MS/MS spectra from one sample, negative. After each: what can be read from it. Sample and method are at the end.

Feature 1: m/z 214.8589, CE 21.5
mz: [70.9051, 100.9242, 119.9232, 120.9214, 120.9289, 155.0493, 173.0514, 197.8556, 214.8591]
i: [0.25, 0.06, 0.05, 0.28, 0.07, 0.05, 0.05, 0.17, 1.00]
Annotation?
Likely inorganic or metal-containing ion. (p = 0.65) The spectrum may be mixed. It comes off at 40.6 min.

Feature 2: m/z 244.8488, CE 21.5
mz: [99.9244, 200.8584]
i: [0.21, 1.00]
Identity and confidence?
Likely inorganic or metal-containing ion. This scan alone may not settle the call. (p = 0.78). It comes off at 40.6 min.

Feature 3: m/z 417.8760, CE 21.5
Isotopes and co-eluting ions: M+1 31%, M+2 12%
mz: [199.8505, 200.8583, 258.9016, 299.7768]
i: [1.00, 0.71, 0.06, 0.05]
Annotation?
Likely inorganic or metal-containing ion. (p = 0.80). It comes off at 40.6 min.

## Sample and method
Species: Solanum lycopersicum
Mass spectrometer: Thermo Q Exactive Plus Orbitrap
Study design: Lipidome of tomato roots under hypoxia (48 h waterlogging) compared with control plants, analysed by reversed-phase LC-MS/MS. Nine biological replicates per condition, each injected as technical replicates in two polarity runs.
Sample: method: C30 reversed phase, negative mode; strain: Moneymaker; material: roots; extract: isopropanol/chloroform/methanol lipid extraction; treatment: control (no waterlogging)
Project: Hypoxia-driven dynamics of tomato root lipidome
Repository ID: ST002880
